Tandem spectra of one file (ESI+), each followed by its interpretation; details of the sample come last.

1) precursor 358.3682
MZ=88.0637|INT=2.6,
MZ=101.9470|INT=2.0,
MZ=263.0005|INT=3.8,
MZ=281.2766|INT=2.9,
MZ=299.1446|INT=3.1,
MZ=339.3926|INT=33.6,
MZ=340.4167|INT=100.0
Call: Tentative composition C22H48NO2+. Retention 29.1 min.

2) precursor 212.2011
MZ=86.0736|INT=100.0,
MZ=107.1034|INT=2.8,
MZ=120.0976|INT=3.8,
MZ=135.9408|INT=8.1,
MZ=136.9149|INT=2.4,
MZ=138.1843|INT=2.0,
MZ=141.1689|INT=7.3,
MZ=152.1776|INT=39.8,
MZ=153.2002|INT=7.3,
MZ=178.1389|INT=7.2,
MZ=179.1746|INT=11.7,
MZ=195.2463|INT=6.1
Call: Tentative composition C13H26NO+. (p = 0.76). Retention 29.2 min.

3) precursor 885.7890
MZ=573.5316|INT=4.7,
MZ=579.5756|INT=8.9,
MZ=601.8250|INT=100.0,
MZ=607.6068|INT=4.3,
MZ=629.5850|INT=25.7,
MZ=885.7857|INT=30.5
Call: Composition C55H106NaO6+; not identified further. This scan alone may not settle the call. Some main peaks are unassigned, so the spectrum may be mixed. Retention 29.2 min.

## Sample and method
Sample origin: Homo sapiens
Instrument: LTQ Orbitrap Velos
Time: 48 h
Strain: HEK293T
Material: cells
Treatment: viral protein E plasmid
Data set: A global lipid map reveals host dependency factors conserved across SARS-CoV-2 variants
